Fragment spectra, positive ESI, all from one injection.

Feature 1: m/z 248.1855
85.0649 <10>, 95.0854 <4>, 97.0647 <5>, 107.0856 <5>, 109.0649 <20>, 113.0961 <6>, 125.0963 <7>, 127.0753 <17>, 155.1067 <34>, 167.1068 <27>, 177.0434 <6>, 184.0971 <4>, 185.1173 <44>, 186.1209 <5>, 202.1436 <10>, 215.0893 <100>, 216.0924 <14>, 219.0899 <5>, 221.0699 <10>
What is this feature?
Fragment formulas: 185.1173 C10H17O3+, 167.1068 C10H15O2+, 155.1067 C9H15O2+, 109.0649 C7H9O+. Likely formula C12H22O4 ([M+NH4]+, ion C12H26NO4+). (p = 0.76). RT = 0.8 min

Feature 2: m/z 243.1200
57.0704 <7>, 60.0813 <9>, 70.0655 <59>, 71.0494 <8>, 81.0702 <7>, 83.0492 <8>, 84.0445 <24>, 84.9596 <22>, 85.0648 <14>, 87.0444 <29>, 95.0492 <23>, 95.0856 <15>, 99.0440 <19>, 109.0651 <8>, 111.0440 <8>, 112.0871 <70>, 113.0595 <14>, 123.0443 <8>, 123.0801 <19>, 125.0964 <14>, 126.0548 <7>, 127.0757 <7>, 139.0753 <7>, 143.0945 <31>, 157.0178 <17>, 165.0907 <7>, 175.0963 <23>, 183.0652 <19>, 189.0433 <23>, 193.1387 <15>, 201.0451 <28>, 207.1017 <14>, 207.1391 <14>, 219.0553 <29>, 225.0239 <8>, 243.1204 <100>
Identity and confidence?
Low-mass fragments fit 87.0444 C4H7O2+, 84.0445 C4H6NO+, 81.0702 C6H9+, 70.0655 C4H8N+, 57.0704 C4H9+. Possible markers: 84.0445 (glutamate or glutamine fragment), 70.0655 (proline immonium). Formula: undetermined. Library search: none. RT = 0.8 min

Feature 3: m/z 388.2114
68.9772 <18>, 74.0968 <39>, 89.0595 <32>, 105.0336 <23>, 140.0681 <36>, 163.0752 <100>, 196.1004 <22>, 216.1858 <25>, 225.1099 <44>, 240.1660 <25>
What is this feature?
Assigned ions: 163.0752 C10H11O2+, 105.0336 C7H5O+, 74.0968 C4H12N+. Tentative composition C22H30NO5+. (p = 0.73). RT = 0.8 min.
Structure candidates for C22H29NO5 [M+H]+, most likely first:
- CCOC(=O)c1cc(C(C)(C)C)oc1CNC(=O)c1c(C)oc2c1CCCC2 (0.11)
- none of these (0.89)

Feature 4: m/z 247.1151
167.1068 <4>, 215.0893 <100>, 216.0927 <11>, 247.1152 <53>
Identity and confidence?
Precursor loses CH4O to 215.0893. Tentative composition C9H20NaO6+. This scan alone may not settle the call. (p = 0.75). RT = 0.8 min

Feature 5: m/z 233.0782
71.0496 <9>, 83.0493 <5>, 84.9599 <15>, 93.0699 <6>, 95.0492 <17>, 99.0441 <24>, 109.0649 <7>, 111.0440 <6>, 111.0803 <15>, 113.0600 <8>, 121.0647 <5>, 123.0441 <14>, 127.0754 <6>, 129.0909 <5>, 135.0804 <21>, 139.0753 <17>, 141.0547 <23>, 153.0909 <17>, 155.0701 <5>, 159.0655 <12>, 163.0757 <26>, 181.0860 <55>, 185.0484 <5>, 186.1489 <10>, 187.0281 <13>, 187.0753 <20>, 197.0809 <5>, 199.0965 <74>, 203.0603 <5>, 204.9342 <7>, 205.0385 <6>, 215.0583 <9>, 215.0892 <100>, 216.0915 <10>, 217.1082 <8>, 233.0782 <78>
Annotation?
Tentative composition C11H14NaO4+. This scan alone may not settle the call. (p = 0.87). RT = 0.8 min

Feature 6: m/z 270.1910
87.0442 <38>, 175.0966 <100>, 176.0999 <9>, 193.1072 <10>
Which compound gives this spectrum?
Fragments: 193.1072 C8H17O5+, 175.0966 C8H15O4+, 87.0442 C4H7O2+. Tentative composition C11H28NO6+. (p = 0.50). RT = 0.8 min

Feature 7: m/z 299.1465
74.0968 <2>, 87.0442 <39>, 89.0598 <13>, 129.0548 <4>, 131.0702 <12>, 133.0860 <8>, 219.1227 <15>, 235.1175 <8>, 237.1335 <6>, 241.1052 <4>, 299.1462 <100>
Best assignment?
Tentative composition C13H24NaO6+. This scan alone may not settle the call. (p = 0.74). RT = 0.8 min

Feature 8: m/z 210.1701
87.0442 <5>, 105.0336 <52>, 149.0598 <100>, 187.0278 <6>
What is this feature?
Tentative composition C9H24NO4+. This spectrum alone may not be enough to confirm it. Some main peaks are unassigned, so the spectrum may be mixed. RT = 0.8 min

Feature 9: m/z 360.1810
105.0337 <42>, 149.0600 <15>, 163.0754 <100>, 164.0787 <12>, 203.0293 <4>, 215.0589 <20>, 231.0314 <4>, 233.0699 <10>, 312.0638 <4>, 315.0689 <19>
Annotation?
Fragment formulas: 163.0754 C10H11O2+, 105.0337 C7H5O+. Likely formula C20H25NO5 ([M+H]+, ion C20H26NO5+). (p = 0.78). RT = 0.8 min

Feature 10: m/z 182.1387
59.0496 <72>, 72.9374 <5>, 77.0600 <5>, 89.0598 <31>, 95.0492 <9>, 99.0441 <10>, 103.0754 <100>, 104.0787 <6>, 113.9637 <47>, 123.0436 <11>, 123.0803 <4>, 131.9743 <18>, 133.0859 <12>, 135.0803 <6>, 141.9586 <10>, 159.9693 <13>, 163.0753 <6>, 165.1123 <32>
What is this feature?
Precursor loses NH3 to 165.1123. Fragments: 165.1123 C7H17O4+, 133.0859 C6H13O3+, 103.0754 C5H11O2+, 99.0441 C5H7O2+, 89.0598 C4H9O2+, 59.0496 C3H7O+. [M+NH4]+ of C7H16O4; best candidate, uncertain: Triethylene glycol monomethyl ether, COCCOCCOCCO. (p = 0.65). RT = 0.8 min.
Structure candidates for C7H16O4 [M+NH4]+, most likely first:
- Triethylene glycol monomethyl ether, COCCOCCOCCO (0.65)
- none of these (0.35)

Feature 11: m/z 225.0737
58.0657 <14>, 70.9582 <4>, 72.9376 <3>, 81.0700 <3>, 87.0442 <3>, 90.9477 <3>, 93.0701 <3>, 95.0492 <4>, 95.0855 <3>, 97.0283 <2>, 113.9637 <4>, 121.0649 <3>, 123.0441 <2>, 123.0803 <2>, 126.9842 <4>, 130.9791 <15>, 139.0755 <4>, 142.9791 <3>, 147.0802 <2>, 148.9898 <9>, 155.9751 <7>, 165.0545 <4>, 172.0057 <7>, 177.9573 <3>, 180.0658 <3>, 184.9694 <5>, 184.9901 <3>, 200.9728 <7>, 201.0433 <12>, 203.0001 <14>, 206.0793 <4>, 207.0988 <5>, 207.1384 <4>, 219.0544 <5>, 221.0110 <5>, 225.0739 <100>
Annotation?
Tentative composition C9H14NaO5+. This scan alone may not settle the call. RT = 0.8 min

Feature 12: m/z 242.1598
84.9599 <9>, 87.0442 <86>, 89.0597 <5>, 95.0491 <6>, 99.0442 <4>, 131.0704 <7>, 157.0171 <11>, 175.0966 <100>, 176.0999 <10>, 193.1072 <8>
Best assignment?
Assigned ions: 193.1072 C8H17O5+, 175.0966 C8H15O4+, 131.0704 C6H11O3+, 95.0491 C6H7O+, 89.0597 C4H9O2+, 87.0442 C4H7O2+. Likely formula C9H20O6 ([M+NH4]+, ion C9H24NO6+). (p = 0.78). RT = 0.8 min

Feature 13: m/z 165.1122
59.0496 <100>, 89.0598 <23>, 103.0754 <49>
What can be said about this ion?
Fragments: 103.0754 C5H11O2+, 89.0598 C4H9O2+, 59.0496 C3H7O+. [M+H]+ of C7H16O4, probably Triethylene glycol monomethyl ether, COCCOCCOCCO. (p = 0.75). RT = 0.8 min.
Structure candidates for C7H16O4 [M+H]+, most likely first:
- Triethylene glycol monomethyl ether, COCCOCCOCCO (0.75)
- none of these (0.25)

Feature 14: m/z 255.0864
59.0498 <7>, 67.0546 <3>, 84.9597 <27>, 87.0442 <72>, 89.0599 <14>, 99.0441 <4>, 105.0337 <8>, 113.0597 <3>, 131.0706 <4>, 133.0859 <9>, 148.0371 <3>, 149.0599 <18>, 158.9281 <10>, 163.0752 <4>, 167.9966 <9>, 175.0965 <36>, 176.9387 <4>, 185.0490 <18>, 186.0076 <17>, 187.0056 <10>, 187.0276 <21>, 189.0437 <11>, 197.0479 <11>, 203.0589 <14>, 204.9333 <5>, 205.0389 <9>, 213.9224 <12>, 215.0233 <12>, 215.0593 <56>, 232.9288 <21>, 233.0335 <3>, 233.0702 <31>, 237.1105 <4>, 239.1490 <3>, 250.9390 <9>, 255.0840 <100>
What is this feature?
Low-mass fragments fit 131.0706 C6H11O3+, 89.0599 C4H9O2+, 87.0442 C4H7O2+, 59.0498 C3H7O+. Possible markers: 89.0599 (polyethylene glycol unit). Formula: undetermined. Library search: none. RT = 0.8 min

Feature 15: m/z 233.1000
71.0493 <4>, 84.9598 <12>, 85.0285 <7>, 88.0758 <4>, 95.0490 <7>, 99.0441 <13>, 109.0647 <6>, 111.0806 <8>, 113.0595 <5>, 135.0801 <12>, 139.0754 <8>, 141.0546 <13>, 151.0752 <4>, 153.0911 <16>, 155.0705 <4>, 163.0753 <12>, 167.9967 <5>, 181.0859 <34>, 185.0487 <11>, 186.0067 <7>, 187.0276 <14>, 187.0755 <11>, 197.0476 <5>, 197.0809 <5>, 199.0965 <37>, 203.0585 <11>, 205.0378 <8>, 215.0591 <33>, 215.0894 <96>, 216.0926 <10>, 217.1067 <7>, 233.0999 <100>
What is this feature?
Precursor loses H2O to 215.0894. Ion formula C8H18NaO6+; adduct and structure open. This scan alone may not settle the call. RT = 0.8 min

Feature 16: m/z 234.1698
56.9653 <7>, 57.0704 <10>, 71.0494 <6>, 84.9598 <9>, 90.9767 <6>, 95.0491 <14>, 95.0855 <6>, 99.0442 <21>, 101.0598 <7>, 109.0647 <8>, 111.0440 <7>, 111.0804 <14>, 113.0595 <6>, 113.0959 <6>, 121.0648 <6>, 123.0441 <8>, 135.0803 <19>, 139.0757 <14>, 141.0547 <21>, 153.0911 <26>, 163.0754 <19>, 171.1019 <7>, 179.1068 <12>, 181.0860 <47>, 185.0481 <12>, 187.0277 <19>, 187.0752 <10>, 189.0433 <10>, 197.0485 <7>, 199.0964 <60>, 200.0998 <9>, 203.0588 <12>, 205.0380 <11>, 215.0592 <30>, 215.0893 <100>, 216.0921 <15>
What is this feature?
Peaks explained: 153.0911 C9H13O2+, 139.0757 C8H11O2+, 135.0803 C9H11O+, 99.0442 C5H7O2+. Likely formula C11H20O4 ([M+NH4]+, ion C11H24NO4+). Some main peaks are unassigned, so the spectrum may be mixed. RT = 0.8 min

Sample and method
Species: Homo sapiens
Instrument: Q Exactive
Study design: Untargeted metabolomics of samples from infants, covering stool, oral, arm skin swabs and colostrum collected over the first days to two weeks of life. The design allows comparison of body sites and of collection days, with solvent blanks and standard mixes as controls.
Time: day 8
Material: arm skin swab
Method: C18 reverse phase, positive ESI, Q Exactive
Extract: ethanol-water (9:1)
Keywords: SEED, untargeted metabolomics, fecal
Repository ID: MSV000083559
